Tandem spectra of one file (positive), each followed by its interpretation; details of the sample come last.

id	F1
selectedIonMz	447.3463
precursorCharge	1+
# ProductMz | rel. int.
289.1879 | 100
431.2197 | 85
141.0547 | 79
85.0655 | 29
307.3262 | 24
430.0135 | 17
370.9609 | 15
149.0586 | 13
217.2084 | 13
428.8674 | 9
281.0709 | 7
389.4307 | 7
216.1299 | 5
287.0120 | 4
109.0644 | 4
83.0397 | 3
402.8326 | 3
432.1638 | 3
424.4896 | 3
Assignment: Fragments with one fitting formula: 141.0547 C7H9O3+, 85.0655 C5H9O+. Observed at 16 s.

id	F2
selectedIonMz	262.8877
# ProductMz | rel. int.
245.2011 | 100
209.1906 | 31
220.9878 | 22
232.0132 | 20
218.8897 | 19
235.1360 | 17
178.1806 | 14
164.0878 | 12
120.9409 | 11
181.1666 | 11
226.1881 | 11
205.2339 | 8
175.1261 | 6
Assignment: Likely inorganic or metal-containing ion. A better scan would help confirm this. (p = 0.78). Observed at 29 s.

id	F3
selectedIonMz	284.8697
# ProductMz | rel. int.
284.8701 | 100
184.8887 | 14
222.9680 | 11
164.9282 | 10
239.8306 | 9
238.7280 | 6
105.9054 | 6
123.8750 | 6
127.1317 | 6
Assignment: Likely inorganic or metal-containing ion. (p = 0.65). Observed at 88 s.

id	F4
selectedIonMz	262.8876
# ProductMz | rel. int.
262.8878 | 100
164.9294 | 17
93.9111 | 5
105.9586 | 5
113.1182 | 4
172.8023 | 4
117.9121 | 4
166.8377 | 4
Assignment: Likely inorganic or metal-containing ion. (p = 0.65). Observed at 89 s.

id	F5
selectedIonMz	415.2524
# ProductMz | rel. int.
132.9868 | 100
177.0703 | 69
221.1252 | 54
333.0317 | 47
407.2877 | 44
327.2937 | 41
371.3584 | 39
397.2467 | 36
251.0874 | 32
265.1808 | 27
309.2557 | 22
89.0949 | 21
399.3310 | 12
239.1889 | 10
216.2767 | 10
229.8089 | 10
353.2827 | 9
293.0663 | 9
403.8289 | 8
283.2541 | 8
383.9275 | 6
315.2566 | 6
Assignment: Best ion formula, uncertain: C18H39O10+. A better scan would help confirm this. Much of the strong signal is not assigned to this ion. Observed at 198 s.

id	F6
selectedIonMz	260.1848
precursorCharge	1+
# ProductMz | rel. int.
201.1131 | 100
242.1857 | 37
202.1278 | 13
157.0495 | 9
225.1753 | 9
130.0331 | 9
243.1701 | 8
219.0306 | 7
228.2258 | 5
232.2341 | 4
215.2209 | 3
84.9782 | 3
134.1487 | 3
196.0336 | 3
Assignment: Best ion formula, uncertain: C13H26NO4+. Observed at 235 s.

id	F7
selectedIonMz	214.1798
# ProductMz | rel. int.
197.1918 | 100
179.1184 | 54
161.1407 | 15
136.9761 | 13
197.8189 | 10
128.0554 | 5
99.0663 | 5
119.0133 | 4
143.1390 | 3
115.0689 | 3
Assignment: Best ion formula, uncertain: C12H24NO2+. Much of the strong signal is not assigned to this ion. Observed at 315 s.

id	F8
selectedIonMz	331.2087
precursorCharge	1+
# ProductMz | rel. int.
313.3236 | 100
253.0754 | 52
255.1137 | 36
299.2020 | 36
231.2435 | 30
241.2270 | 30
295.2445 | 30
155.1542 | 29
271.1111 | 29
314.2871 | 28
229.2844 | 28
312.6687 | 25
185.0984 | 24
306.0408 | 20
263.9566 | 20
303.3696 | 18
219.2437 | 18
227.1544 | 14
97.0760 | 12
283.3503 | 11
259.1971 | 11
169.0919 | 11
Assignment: Fragments with one fitting formula: 155.1542 C9H19N2+, 97.0760 C5H9N2+. Observed at 316 s.

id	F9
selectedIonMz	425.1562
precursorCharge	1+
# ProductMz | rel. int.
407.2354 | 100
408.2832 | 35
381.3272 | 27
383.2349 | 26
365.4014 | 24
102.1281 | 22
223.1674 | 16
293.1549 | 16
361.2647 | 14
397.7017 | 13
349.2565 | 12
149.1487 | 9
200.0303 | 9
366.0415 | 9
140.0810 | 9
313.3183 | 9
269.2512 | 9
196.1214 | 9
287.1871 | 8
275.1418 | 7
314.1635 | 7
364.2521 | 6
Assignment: Best ion formula, uncertain: C22H26NaO7+. Much of the strong signal is not assigned to this ion. Observed at 336 s.

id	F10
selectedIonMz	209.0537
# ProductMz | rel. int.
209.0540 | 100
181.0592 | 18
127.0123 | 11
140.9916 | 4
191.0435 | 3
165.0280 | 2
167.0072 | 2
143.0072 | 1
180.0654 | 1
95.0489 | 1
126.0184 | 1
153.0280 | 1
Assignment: Best ion formula, uncertain: C12H12ClO+. The selected precursor is its M+2 isotope peak. Observed at 350 s.

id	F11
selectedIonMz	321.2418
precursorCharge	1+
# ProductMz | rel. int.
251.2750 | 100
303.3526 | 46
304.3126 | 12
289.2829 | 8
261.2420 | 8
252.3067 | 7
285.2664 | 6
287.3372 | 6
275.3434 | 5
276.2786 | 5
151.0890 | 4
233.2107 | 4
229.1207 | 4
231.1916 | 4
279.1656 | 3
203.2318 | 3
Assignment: Best ion formula, uncertain: C20H33O3+. Much of the strong signal is not assigned to this ion. Observed at 359 s.

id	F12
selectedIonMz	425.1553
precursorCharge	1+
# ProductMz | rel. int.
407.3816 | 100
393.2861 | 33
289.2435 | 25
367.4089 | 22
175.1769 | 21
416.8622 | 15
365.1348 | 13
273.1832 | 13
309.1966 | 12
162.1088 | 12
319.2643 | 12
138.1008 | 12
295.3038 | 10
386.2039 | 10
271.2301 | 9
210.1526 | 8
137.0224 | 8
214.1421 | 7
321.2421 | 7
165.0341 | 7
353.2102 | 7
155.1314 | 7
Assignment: Best ion formula, uncertain: C22H26NaO7+. Much of the strong signal is not assigned to this ion. Observed at 392 s.

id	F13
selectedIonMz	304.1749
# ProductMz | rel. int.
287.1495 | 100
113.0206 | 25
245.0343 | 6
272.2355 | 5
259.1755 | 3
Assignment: Losses from the precursor: NH3 to 287.1495. Tentative formulas, best first: C14H26NO6+ (33% of fragment height). Observed at 402 s.

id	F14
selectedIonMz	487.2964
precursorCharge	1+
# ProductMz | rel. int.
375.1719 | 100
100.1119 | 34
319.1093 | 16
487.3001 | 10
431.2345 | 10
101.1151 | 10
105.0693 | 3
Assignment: Fragments with one fitting formula: 100.1119 C6H14N+. Tentative formulas, best first: C28H43N2O3S+ (76% of fragment height). Observed at 426 s.

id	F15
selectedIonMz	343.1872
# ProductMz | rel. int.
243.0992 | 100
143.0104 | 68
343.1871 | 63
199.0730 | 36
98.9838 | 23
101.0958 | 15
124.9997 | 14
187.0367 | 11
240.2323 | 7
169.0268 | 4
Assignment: Tentatively bis(2-butoxyethyl) 2-hydroxyethyl phosphate, CCCCOCCOP(=O)(OCCO)OCCOCCCC (C14H31O7P, [M+H]+). (p = 0.61). Observed at 436 s.
Peaks:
- 98.9838 H4O4P+
- 101.0958 C6H13O+
- 124.9997 C2H6O4P+
- 143.0104 C2H8O5P+
- 169.0268 C4H10O5P+
- 187.0367 C4H12O6P+
- 199.0730 C6H16O5P+
- 243.0992 C8H20O6P+
- 343.1871 C14H32O7P+ precursor
Chance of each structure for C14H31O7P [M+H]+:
- bis(2-butoxyethyl) 2-hydroxyethyl phosphate, CCCCOCCOP(=O)(OCCO)OCCOCCCC (61%)
- CCCCOCCOCCOP(=O)(O)OCCOCCCC (in silico) (5%)
- something else (34%)

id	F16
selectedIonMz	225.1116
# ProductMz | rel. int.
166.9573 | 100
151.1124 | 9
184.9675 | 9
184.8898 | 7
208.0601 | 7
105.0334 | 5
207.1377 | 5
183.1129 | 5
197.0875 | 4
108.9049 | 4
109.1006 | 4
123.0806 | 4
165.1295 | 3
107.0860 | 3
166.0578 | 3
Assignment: Best ion formula, uncertain: C12H17O4+. This spectrum alone may not be enough to confirm it. Observed at 464 s.

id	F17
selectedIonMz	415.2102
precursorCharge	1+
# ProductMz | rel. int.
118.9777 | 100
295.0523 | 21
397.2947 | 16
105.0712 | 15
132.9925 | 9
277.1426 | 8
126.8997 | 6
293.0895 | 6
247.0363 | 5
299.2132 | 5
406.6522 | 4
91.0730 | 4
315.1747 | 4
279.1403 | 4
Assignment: Best ion formula, uncertain: C24H31O6+. Another ion of the same compound would help confirm this. Much of the strong signal is not assigned to this ion. Observed at 488 s.

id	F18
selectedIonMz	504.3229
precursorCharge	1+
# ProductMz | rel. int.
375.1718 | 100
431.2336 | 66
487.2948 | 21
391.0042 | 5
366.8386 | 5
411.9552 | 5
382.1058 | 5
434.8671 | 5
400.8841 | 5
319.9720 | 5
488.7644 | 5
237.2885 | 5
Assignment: Best ion formula, uncertain: C29H47NO4P+. (p = 0.59). Observed at 504 s.
Peaks:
- 375.1718 C21H28O4P+
- 431.2336 C25H36O4P+ (loss of C4H11N)
- 487.2948 C29H44O4P+ (loss of NH3)
Chance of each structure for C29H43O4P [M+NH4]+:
- CC(C)(C)c1cc2c(c(C(C)(C)C)c1)OP(=O)(O)Oc1c(cc(C(C)(C)C)cc1C(C)(C)C)C2 (29%)
- something else (71%)

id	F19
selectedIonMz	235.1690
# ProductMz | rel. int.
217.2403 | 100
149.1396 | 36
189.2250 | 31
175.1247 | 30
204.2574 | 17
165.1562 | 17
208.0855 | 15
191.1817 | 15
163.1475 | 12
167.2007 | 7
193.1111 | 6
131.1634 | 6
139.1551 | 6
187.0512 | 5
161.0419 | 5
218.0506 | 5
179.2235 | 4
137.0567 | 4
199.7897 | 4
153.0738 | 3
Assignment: Fragments with one fitting formula: 163.1475 C12H19+. Observed at 540 s.

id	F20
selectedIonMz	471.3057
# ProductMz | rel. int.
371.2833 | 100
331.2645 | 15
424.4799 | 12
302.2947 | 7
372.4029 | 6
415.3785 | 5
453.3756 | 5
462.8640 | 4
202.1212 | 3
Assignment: Best ion formula, uncertain: C24H43N2O7+. A better scan would help confirm this. Much of the strong signal is not assigned to this ion. Observed at 544 s.

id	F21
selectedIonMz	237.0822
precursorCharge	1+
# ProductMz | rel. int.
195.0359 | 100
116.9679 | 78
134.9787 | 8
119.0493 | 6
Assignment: Reads as calcium adduct ion (CaC8H21O3S+). (p = 0.93). Observed at 571 s.

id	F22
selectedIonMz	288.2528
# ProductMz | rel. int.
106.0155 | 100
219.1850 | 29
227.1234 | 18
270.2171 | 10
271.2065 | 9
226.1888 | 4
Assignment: Best ion formula, uncertain: C16H34NO3+. Much of the strong signal is not assigned to this ion. Observed at 582 s.

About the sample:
Source: Papio anubis
Instrument: LTQ Orbitrap Velos (Thermo Scientific)
Study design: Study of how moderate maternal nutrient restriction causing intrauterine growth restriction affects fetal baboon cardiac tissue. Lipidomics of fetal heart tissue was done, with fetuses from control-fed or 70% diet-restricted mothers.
Material: fetal cardiac tissue
Project: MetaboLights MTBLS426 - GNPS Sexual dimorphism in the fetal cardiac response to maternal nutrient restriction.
Tags: Papio anubis
Repository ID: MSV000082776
